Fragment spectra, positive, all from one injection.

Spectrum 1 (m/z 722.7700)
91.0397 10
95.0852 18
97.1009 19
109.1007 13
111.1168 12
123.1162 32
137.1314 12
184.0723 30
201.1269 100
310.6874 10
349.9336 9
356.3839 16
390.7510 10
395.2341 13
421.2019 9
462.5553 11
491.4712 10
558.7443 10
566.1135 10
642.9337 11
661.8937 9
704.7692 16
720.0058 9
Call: Low-mass fragments fit 123.1162 C9H15+, 111.1168 C8H15+, 109.1007 C8H13+, 97.1009 C7H13+, 95.0852 C7H11+. Retention time: 4225 s.

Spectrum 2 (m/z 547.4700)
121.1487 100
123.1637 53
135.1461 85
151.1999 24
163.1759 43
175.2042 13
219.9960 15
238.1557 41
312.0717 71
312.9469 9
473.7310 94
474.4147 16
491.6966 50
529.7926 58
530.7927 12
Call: The ion is C35H63O4+. This scan alone may not settle the call. Retention time: 4200 s.

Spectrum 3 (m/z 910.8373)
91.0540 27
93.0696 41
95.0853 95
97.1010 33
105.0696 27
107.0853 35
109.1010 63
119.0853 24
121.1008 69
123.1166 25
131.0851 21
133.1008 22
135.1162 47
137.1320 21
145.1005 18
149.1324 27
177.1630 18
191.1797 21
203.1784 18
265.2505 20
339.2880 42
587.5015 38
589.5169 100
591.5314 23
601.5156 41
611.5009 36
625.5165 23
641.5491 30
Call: Low-mass fragments fit 149.1324 C11H17+, 145.1005 C11H13+, 137.1320 C10H17+, 135.1162 C10H15+, 133.1008 C10H13+, 131.0851 C10H11+, 123.1166 C9H15+, 121.1008 C9H13+, 119.0853 C9H11+, 109.1010 C8H13+, 107.0853 C8H11+, 105.0696 C8H9+, 97.1010 C7H13+, 95.0853 C7H11+, 93.0696 C7H9+, 91.0540 C7H7+. Possible markers: 91.0540 (benzyl or tropylium). Retention time: 4235 s.

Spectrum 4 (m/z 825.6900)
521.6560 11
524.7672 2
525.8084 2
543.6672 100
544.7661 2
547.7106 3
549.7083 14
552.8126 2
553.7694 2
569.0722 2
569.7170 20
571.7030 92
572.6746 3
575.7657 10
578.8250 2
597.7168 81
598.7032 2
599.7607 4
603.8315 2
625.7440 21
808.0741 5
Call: The ion is C51H94NaO6+. This scan alone may not settle the call. Retention time: 4191 s.

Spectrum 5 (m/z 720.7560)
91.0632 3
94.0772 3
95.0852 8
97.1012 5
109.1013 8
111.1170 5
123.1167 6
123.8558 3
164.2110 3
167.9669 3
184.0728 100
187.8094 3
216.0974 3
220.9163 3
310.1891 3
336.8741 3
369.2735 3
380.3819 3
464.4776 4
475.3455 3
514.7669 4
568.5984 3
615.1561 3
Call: Low-mass fragments fit 123.1167 C9H15+, 111.1170 C8H15+, 109.1013 C8H13+, 95.0852 C7H11+. Retention time: 4201 s.

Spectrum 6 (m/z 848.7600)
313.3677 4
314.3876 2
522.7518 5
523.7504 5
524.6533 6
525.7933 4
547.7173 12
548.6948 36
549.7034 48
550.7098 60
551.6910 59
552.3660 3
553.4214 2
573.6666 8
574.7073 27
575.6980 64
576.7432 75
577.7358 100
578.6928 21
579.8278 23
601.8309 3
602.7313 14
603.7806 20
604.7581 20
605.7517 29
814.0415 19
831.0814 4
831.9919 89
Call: Tentative composition C53H100NO6+. The selected precursor is its M+2 isotope peak. Retention time: 4218 s.

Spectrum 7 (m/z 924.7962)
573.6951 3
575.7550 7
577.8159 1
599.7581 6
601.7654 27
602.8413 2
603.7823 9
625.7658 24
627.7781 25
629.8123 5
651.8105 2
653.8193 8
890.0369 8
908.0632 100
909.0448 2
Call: Tentative composition C59H106NO6+. Much of the strong signal is not assigned to this ion. Retention time: 4238 s.

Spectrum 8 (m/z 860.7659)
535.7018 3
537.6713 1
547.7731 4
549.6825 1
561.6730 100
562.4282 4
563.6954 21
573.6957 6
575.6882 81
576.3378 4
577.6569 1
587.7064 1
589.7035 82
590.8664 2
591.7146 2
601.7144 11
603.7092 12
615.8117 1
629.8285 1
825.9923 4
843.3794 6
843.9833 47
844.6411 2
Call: The ion is C54H102NO6+. This scan alone may not settle the call. Retention time: 4221 s.

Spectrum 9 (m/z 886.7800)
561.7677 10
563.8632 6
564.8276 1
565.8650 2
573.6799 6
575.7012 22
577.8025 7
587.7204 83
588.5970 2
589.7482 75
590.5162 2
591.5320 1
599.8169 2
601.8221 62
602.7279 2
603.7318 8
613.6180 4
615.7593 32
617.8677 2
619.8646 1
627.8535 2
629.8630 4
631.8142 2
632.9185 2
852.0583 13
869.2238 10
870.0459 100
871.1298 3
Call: The ion is C56H104NO6+. This scan alone may not settle the call. Retention time: 4231 s.

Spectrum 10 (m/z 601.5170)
93.0697 16 C7H9+
95.0854 80 C7H11+
97.1010 27 C7H13+
105.0696 5 C8H9+
107.0853 17 C8H11+
109.1009 48 C8H13+
111.1166 11 C8H15+
119.0853 7 C9H11+
121.1008 36 C9H13+
123.1165 23 C9H15+
133.1008 9 C10H13+
135.1164 29 C10H15+
137.1320 13 C10H17+
139.1113 6 C9H15O+
147.1163 9 C11H15+
149.1320 17 C11H17+
151.1476 9 C11H19+
161.1320 10 C12H17+
163.1477 11 C12H19+
165.1632 5 C12H21+
175.1476 6 C13H19+
245.2255 11 C18H29+
247.2410 8 C18H31+
263.2360 15 C18H31O+
265.2518 16 C18H33O+
339.2885 6 C21H39O3+
545.4920 8 C36H65O3+ (C3H4O lost)
601.5171 100 C39H69O4+ (precursor)
Call: Tentative composition C39H69O4+. Estimated probability 0.85. Retention time: 4209 s.

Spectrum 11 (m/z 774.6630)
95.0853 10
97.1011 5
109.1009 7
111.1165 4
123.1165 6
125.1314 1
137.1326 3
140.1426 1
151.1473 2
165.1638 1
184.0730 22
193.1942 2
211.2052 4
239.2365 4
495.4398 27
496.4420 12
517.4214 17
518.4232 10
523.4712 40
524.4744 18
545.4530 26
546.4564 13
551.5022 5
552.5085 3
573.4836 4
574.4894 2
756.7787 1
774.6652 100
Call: Low-mass fragments fit 137.1326 C10H17+, 123.1165 C9H15+, 111.1165 C8H15+, 109.1009 C8H13+, 97.1011 C7H13+, 95.0853 C7H11+. Retention time: 4186 s.

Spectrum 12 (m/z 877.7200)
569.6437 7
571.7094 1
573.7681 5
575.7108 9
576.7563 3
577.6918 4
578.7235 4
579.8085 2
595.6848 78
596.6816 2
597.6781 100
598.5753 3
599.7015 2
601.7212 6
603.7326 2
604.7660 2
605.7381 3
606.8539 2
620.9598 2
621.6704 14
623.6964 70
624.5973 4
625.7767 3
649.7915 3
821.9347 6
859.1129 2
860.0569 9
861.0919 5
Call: The ion is C55H98NaO6+. This scan alone may not settle the call. Retention time: 4213 s.

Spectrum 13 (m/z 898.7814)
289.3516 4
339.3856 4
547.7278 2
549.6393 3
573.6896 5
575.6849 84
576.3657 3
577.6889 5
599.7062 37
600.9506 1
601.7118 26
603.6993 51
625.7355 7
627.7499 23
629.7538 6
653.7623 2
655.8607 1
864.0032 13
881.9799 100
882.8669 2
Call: Tentative composition C57H104NO6+. Much of the strong signal is not assigned to this ion. Retention time: 4234 s.

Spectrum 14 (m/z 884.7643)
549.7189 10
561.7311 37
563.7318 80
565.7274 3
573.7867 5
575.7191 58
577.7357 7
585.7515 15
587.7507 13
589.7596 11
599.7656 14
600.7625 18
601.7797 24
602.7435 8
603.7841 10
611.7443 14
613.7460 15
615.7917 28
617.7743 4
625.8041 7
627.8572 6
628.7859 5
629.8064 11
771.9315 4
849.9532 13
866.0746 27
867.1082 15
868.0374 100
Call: Tentative composition C56H102NO6+. Retention time: 4225 s.

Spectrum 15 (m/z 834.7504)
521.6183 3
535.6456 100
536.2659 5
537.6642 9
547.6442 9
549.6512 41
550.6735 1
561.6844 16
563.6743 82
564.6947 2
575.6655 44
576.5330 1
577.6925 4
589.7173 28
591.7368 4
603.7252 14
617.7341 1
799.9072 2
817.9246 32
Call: Tentative composition C52H100NO6+. Retention time: 4216 s.

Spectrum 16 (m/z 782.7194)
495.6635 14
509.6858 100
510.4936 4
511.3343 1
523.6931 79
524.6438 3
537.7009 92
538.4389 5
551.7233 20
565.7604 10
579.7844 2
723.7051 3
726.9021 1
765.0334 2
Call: Tentative composition C48H96NO6+. Retention time: 4217 s.

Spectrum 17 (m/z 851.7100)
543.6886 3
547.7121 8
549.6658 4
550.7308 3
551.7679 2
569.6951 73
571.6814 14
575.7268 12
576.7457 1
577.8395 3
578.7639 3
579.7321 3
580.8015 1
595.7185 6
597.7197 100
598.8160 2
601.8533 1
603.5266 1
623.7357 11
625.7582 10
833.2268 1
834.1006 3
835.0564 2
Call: The ion is C53H96NaO6+. This scan alone may not settle the call. Retention time: 4201 s.

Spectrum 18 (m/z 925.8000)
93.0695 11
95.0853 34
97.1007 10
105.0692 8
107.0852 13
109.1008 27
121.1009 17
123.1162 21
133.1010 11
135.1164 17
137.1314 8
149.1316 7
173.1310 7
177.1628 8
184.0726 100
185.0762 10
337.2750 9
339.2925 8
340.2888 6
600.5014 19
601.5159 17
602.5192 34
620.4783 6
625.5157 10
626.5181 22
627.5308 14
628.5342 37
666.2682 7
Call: Low-mass fragments fit 149.1316 C11H17+, 135.1164 C10H15+, 133.1010 C10H13+, 123.1162 C9H15+, 121.1009 C9H13+, 109.1008 C8H13+, 107.0852 C8H11+, 105.0692 C8H9+, 97.1007 C7H13+, 95.0853 C7H11+, 93.0695 C7H9+. Retention time: 4226 s.

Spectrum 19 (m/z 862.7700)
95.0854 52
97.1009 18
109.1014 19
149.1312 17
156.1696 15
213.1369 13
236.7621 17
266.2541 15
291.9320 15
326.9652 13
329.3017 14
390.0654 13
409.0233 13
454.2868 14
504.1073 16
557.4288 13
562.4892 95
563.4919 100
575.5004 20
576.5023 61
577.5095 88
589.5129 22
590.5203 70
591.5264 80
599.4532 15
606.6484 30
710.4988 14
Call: Low-mass fragments fit 109.1014 C8H13+, 97.1009 C7H13+, 95.0854 C7H11+. Retention time: 4223 s.

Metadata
Source: Homo sapiens
MS platform: LTQ Orbitrap Velos
Material: primary human airway epithelial cells
Time: 36 h
Method: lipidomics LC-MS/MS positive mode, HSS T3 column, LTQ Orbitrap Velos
Treatment: icMERS-CoV infection
Dataset: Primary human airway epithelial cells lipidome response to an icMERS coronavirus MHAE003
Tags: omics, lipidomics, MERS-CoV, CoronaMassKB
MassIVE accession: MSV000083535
